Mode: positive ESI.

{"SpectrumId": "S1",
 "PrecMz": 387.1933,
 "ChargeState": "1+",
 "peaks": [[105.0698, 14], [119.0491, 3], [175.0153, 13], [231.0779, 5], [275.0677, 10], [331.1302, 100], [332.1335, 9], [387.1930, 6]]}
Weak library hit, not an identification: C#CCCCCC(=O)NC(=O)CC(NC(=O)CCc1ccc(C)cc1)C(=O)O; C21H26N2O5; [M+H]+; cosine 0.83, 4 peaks. Candidate ion formulas, none certain: C19H32O6P+, score 0.32. Losses from the precursor: C4H8 to 331.1302. Fragments with one fitting formula: 105.0698 C8H9+. Retention time: 385 s.

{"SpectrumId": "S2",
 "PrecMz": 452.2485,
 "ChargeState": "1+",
 "peaks": [[101.0597, 56, "C5H9O2+"], [107.0854, 6, "C8H11+"], [109.0645, 20, "C7H9O+"], [111.0439, 7, "C6H7O2+"], [111.0805, 52, "C7H11O+"], [113.0596, 100, "C6H9O2+"], [114.0671, 7], [115.0752, 36, "C6H11O2+"], [121.1014, 13, "C9H13+"], [123.0413, 13], [123.0804, 53, "C8H11O+"], [125.0595, 15, "C7H9O2+"], [125.0961, 6, "C8H13O+"], [127.0750, 6, "C7H11O2+"], [131.0701, 38, "C6H11O3+"], [135.0804, 6, "C9H11O+"], [137.0958, 16, "C9H13O+"], [139.0751, 6, "C8H11O2+"], [141.0908, 39, "C8H13O2+"], [142.0985, 9], [153.9284, 6], [157.0853, 13, "C8H13O3+"], [165.0907, 12, "C10H13O2+"], [169.0856, 7, "C9H13O3+"], [177.0891, 6], [191.0291, 6], [209.0779, 9], [223.0932, 6], [268.2626, 8, "C17H34NO+ loss of C3H4O9"], [293.8672, 7], [297.2416, 5, "C18H33O3+ loss of C2H5NO7"], [313.3858, 7], [372.7924, 5], [452.2478, 7, "precursor"]]}
Ion formula probably C20H38NO10+. Retention time: 391 s.

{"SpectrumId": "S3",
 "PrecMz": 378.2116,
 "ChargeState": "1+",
 "peaks": [[101.0596, 69, "C5H9O2+"], [103.0387, 6, "C4H7O3+"], [107.0855, 12, "C8H11+"], [109.0648, 27, "C7H9O+"], [109.1010, 16, "C8H13+"], [111.0804, 50, "C7H11O+"], [113.0596, 80, "C6H9O2+"], [114.0631, 6], [114.0676, 8], [115.0752, 100, "C6H11O2+"], [119.0855, 11, "C9H11+"], [121.1010, 22, "C9H13+"], [123.0802, 82, "C8H11O+"], [123.1168, 10, "C9H15+"], [125.0594, 21, "C7H9O2+"], [125.0957, 10, "C8H13O+"], [127.0749, 13, "C7H11O2+"], [131.0701, 28, "C6H11O3+"], [137.0959, 21, "C9H13O+"], [139.0752, 18, "C8H11O2+"], [141.0909, 98, "C8H13O2+"], [142.0941, 6], [142.0988, 43], [151.0459, 5], [153.0910, 9, "C9H13O2+"], [155.1064, 23, "C9H15O2+"], [157.0855, 7, "C8H13O3+"], [158.8725, 6], [165.0906, 12, "C10H13O2+"], [169.0862, 7, "C9H13O3+"], [171.1012, 7, "C9H15O3+"], [183.1012, 7, "C10H15O3+ loss of C7H17NO5"], [337.1039, 21], [337.1243, 15], [337.1616, 18], [378.2122, 54, "precursor"]]}
Ion formula probably C17H32NO8+. Retention time: 411 s.

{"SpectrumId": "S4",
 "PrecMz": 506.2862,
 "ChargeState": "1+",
 "peaks": [[113.0596, 3], [115.0754, 2], [123.0804, 3], [431.2166, 25, "C19H37NaO7P+ loss of C3H9NO"], [432.2194, 3], [449.2271, 100, "C19H39NaO8P+ loss of C3H7N"], [450.2304, 13]]}
A weak lead: LPE 17:0;O, C22H46NO8P, [M+Na]+. This scan alone may not settle the call. Retention time: 412 s.

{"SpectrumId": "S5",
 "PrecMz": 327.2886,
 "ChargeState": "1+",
 "peaks": [[101.0596, 4, "C5H9O2+"], [105.0699, 3, "C8H9+"], [107.0854, 5, "C8H11+"], [109.0646, 6, "C7H9O+"], [109.1012, 23, "C8H13+"], [111.0803, 6, "C7H11O+"], [111.1167, 4, "C8H15+"], [113.0596, 6, "C6H9O2+"], [115.0752, 5, "C6H11O2+"], [121.1010, 10, "C9H13+"], [123.0415, 12], [123.0803, 20, "C8H11O+"], [123.1166, 9, "C9H15+"], [125.0209, 3], [125.0595, 3, "C7H9O2+"], [127.0754, 3, "C7H11O2+"], [135.1166, 3, "C10H15+ loss of C10H24O3"], [137.0573, 8], [137.0959, 5, "C9H13O+ loss of C11H26O2"], [137.1323, 4, "C10H17+ loss of C10H22O3"], [139.0750, 4, "C8H11O2+ loss of C12H28O"], [149.1327, 5, "C11H17+ loss of C9H22O3"], [151.1482, 3, "C11H19+ loss of C9H20O3"], [155.0695, 3], [155.1066, 6, "C9H15O2+ loss of C11H24O"], [169.0857, 5], [181.0840, 3], [197.0780, 10], [209.1166, 3], [245.2259, 3, "C18H29+ loss of C2H10O3"], [253.1038, 3], [263.2370, 5, "C18H31O+ loss of C2H8O2"], [285.9982, 5], [286.3107, 3], [291.2312, 5], [327.2891, 100, "precursor"]]}
Ion formula probably C20H39O3+. Retention time: 447 s.

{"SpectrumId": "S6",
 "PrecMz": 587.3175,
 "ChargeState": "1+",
 "peaks": [[109.1013, 3], [155.0103, 20, "C3H8O5P+"], [317.0630, 2], [327.2893, 100, "C20H39O3+"], [328.2927, 13], [415.3051, 2]]}
A weak lead: LPI 17:0, C26H51O12P, [M+H]+. Retention time: 449 s.

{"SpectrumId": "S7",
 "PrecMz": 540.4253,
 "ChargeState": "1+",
 "peaks": [[102.0913, 2], [123.1167, 19, "C9H15+"], [283.2629, 12, "C18H35O2+"], [300.2896, 4], [340.3208, 100, "C21H42NO2+"], [341.3241, 14], [366.3365, 4], [540.4252, 35, "precursor"]]}
Ion C31H58NO6+, likely [M+H]+ of C31H57NO6; structure open. Retention time: 455 s.
Ranked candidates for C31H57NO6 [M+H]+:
- 23% CCCCCCCCCCCCCCCC(=O)OCCN1C(C)(C)CC(OC(=O)CCC(=O)O)CC1(C)C (in silico)
- 77% none of these

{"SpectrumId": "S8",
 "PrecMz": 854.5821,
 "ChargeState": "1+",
 "peaks": [[109.1011, 7, "C8H13+"], [113.0595, 9, "C6H9O2+"], [114.9104, 3], [121.0647, 11, "C8H9O+"], [121.1010, 4, "C9H13+"], [123.0415, 7], [123.0803, 10, "C8H11O+"], [123.1166, 9, "C9H15+"], [130.0861, 4], [131.0702, 21, "C6H11O3+"], [133.0858, 100, "C6H13O3+"], [134.0890, 4], [147.0802, 13, "C10H11O+"], [149.0963, 7, "C10H13O+"], [163.1115, 3], [165.0908, 11, "C10H13O2+"], [167.1065, 6, "C10H15O2+"], [173.0960, 4, "C12H13O+"], [175.0963, 11, "C8H15O4+"], [177.1120, 21, "C8H17O4+"], [193.1218, 7, "C12H17O2+"], [235.1322, 4, "C14H19O3+"], [247.2054, 26, "C17H27O+"], [251.1248, 4], [255.1586, 3], [273.2209, 6, "C19H29O+"], [289.2522, 6, "C20H33O+"], [291.2316, 49, "C19H31O2+"], [292.2347, 6], [341.3045, 8, "C21H41O3+"], [482.2238, 3], [577.5181, 17, "C37H69O4+"], [593.5496, 54, "C38H73O4+"], [594.5534, 39], [595.5579, 8], [775.6790, 4]]}
[M+NH4]+ of C43H80O15; best candidate, uncertain: CCCCCCCCCc1ccc(OCCOCCOCCOCCOCCOCCOCCOCCOCCOCCOCCOCCOCCOCCO)cc1. Retention time: 456 s.
Ranked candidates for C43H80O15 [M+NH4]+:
- 70% CCCCCCCCCc1ccc(OCCOCCOCCOCCOCCOCCOCCOCCOCCOCCOCCOCCOCCOCCO)cc1
- 30% none of these

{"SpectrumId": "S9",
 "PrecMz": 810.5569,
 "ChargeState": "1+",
 "peaks": [[111.0803, 3], [113.0595, 4, "C6H9O2+"], [117.0908, 3], [121.0646, 8, "C8H9O+"], [121.1009, 3], [123.0414, 5], [123.0802, 8, "C8H11O+"], [130.0861, 4], [131.0701, 17, "C6H11O3+"], [133.0858, 100, "C6H13O3+"], [135.0806, 2], [137.0570, 2], [147.0804, 11, "C10H11O+"], [149.0959, 6, "C10H13O+"], [163.1116, 4, "C11H15O+"], [165.0910, 11, "C10H13O2+"], [167.1065, 4, "C10H15O2+"], [173.0960, 3], [175.0965, 8, "C8H15O4+"], [177.1122, 17, "C8H17O4+"], [191.1060, 8, "C12H15O2+"], [193.1219, 6, "C12H17O2+"], [209.1169, 4], [221.1382, 2], [235.1328, 4, "C14H19O3+"], [247.2055, 34, "C17H27O+"], [248.2086, 2], [255.1583, 3], [273.2209, 7, "C19H29O+"], [289.2514, 4], [291.2314, 48, "C19H31O2+"], [292.2346, 6], [317.2469, 5, "C21H33O2+"], [335.2571, 3], [341.3044, 3], [551.5035, 19, "C35H67O4+"]]}
[M+NH4]+ of C41H76O14; a weak lead is CCCCCCCCCc1ccc(OCCOCCOCCOCCOCCOCCOCCOCCOCCOCCOCCOCCOCCO)cc1 or something close to it. Retention time: 457 s.
Ranked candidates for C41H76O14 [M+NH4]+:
- 38% CCCCCCCCCc1ccc(OCCOCCOCCOCCOCCOCCOCCOCCOCCOCCOCCOCCOCCO)cc1
- 6% CCC(C)CCC(CC)c1ccc(OCCOCCOCCOCCOCCOCCOCCOCCOCCOCCOCCOCCOCCO)cc1
- 5% CCCCCCC(C)(C)c1ccc(OCCOCCOCCOCCOCCOCCOCCOCCOCCOCCOCCOCCOCCO)cc1
- 4% CCCCCC(C)(CC)c1ccc(OCCOCCOCCOCCOCCOCCOCCOCCOCCOCCOCCOCCOCCO)cc1
- 47% none of these

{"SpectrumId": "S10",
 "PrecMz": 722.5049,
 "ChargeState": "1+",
 "peaks": [[101.0595, 3], [109.0647, 2], [109.1011, 2], [111.0803, 2], [113.0594, 6, "C6H9O2+"], [121.0647, 9, "C8H9O+"], [121.1011, 4], [123.0803, 12, "C8H11O+"], [130.0861, 4], [131.0702, 15, "C6H11O3+"], [133.0858, 100, "C6H13O3+"], [137.0570, 3], [137.0957, 3], [147.0804, 9, "C10H11O+"], [149.0955, 8, "C10H13O+"], [163.1114, 2], [165.0910, 14, "C10H13O2+"], [167.1060, 3], [175.0960, 6, "C8H15O4+"], [177.1119, 27, "C8H17O4+"], [191.1062, 6, "C12H15O2+"], [193.1218, 4], [209.1168, 6, "C12H17O3+"], [211.1326, 3], [221.1379, 3], [235.1323, 4], [247.2053, 28, "C17H27O+"], [248.2086, 3], [255.1588, 4], [273.2209, 6, "C19H29O+"], [289.2521, 5, "C20H33O+"], [291.2314, 55, "C19H31O2+"], [292.2343, 7], [317.2472, 3], [335.2577, 4, "C21H35O3+"], [580.5374, 5]]}
[M+NH4]+ of C37H68O12; a weak lead is CCCCCCCCCc1ccc(OCCOCCOCCOCCOCCOCCOCCOCCOCCOCCOCCO)cc1 or something close to it. Retention time: 457 s.
Ranked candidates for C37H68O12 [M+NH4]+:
- 39% CCCCCCCCCc1ccc(OCCOCCOCCOCCOCCOCCOCCOCCOCCOCCOCCO)cc1
- 5% CCCCCCC(C)(C)c1ccc(OCCOCCOCCOCCOCCOCCOCCOCCOCCOCCOCCO)cc1
- 5% CCC(C)CCC(CC)c1ccc(OCCOCCOCCOCCOCCOCCOCCOCCOCCOCCOCCO)cc1
- 4% CCCCCC(C)(CC)c1ccc(OCCOCCOCCOCCOCCOCCOCCOCCOCCOCCOCCO)cc1
- 47% none of these

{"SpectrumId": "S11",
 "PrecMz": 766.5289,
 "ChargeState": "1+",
 "peaks": [[101.0596, 2], [113.0595, 3], [115.0752, 2], [117.0908, 3], [121.0647, 9, "C8H9O+"], [123.0802, 5, "C8H11O+"], [130.0860, 4], [131.0701, 13, "C6H11O3+"], [133.0858, 100, "C6H13O3+"], [134.0892, 3], [135.0801, 3], [147.0803, 10, "C10H11O+"], [149.0961, 6, "C10H13O+"], [163.1115, 4], [165.0908, 12, "C10H13O2+"], [167.1064, 4], [175.0963, 10, "C8H15O4+"], [177.1120, 22, "C8H17O4+"], [191.1066, 7, "C12H15O2+"], [193.1221, 5, "C12H17O2+"], [209.1169, 3], [211.1325, 4, "C12H19O3+"], [247.2054, 31, "C17H27O+"], [248.2086, 3], [255.1585, 4], [273.2217, 5, "C19H29O+"], [289.2521, 4, "C20H33O+"], [291.2314, 55, "C19H31O2+"], [292.2348, 4], [335.2574, 3], [341.3047, 5, "C21H41O3+"], [342.3087, 2], [461.2620, 2]]}
[M+NH4]+ of C39H72O13; a weak lead is CCCCCCCCCc1ccc(OCCOCCOCCOCCOCCOCCOCCOCCOCCOCCOCCOCCO)cc1 or something close to it. Likely class: Phenol ethers. Retention time: 458 s.
Ranked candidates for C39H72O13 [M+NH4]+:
- 36% CCCCCCCCCc1ccc(OCCOCCOCCOCCOCCOCCOCCOCCOCCOCCOCCOCCO)cc1
- 4% CCC(C)CCC(CC)c1ccc(OCCOCCOCCOCCOCCOCCOCCOCCOCCOCCOCCOCCO)cc1
- 3% CCCCCCC(C)(C)c1ccc(OCCOCCOCCOCCOCCOCCOCCOCCOCCOCCOCCOCCO)cc1
- 57% none of these

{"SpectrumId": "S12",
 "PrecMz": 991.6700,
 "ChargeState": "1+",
 "peaks": [[156.0418, 3], [230.0786, 3], [341.3046, 100, "C21H41O3+"], [342.3080, 10], [478.3288, 20, "C24H49NO6P+"], [479.3320, 2], [496.3393, 31, "C24H51NO7P+"], [497.3425, 4]]}
A weak lead: LPE 19:0, C24H50NO7P, [2M+H]+. Another ion of the same compound would help confirm this. Retention time: 458 s.

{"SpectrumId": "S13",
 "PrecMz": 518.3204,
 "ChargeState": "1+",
 "peaks": [[120.9660, 3], [341.3048, 9, "C21H41O3+ loss of C3H9NNaO4P"], [443.2530, 26, "C21H41NaO6P+ loss of C3H9NO"], [444.2562, 4], [461.2634, 100, "C21H43NaO7P+ loss of C3H7N"], [462.2667, 16]]}
Ion C24H50NNaO7P+, likely [M+Na]+ of C24H50NO7P; structure open. Retention time: 459 s.
Ranked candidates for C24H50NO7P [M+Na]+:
- 30% CCCCCCCCCCCCCCCCCC(=O)OCC(O)COP(=O)(O)OCCNC
- 70% none of these

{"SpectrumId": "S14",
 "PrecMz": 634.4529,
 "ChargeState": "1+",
 "peaks": [[121.0647, 13, "C8H9O+"], [123.0803, 4], [130.0862, 4], [131.0702, 10, "C6H11O3+"], [133.0858, 100, "C6H13O3+"], [134.0890, 4], [147.0803, 9, "C10H11O+"], [149.0959, 3], [163.1116, 4, "C11H15O+"], [165.0909, 19, "C10H13O2+"], [167.1066, 3], [175.0964, 6, "C8H15O4+"], [177.1120, 25, "C8H17O4+"], [191.1065, 5, "C12H15O2+"], [193.1222, 4, "C12H17O2+"], [209.1171, 9, "C12H17O3+"], [211.1326, 5, "C12H19O3+"], [221.1380, 3], [235.1334, 3], [247.2055, 34, "C17H27O+"], [248.2087, 4], [255.1590, 2], [273.2210, 5, "C19H29O+"], [285.9977, 3], [289.2521, 3], [291.2316, 66, "C19H31O2+"], [292.2351, 8], [317.2475, 3], [335.2577, 8, "C21H35O3+"], [491.2850, 3], [617.4255, 3]]}
[M+NH4]+ of C33H60O10; best candidate, uncertain: Nonoxynol-9, CCCCCCCCCc1ccc(OCCOCCOCCOCCOCCOCCOCCOCCOCCO)cc1. Retention time: 459 s.
Ranked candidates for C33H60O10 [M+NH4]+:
- 52% Nonoxynol-9, CCCCCCCCCc1ccc(OCCOCCOCCOCCOCCOCCOCCOCCOCCO)cc1
- 7% CCC(C)CCC(CC)c1ccc(OCCOCCOCCOCCOCCOCCOCCOCCOCCO)cc1
- 6% CCC(C)CC(C)(CC)c1ccc(OCCOCCOCCOCCOCCOCCOCCOCCOCCO)cc1
- 5% CCCCCCC(C)(C)c1ccc(OCCOCCOCCOCCOCCOCCOCCOCCOCCO)cc1
- 30% none of these

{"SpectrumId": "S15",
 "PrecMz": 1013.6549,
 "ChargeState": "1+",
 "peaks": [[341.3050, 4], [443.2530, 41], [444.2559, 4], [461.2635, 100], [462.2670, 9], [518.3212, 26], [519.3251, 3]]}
Likely the lipid PE O-19:0 (C24H50NO7P, [2M+Na]+). Another ion of the same compound would help confirm this. Retention time: 460 s.

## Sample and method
Sample origin: Streptomyces sp.
MS platform: Q Exactive
Study design: Culture extracts of about 100 Streptomyces strains grown on ISP-2 agar medium were profiled by untargeted LC-MS/MS to expand public MS/MS data on actinomycete natural products. The design is a survey of many strains, with no treatment comparison.
Preparation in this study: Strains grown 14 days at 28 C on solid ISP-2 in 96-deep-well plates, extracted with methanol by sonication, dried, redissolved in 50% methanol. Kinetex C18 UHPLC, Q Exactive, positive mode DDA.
Sample: time: 14 days; medium: ISP-2 agar; material: culture extract; method: C18 reversed phase, positive mode DDA, Q Exactive; extract: methanol
Project: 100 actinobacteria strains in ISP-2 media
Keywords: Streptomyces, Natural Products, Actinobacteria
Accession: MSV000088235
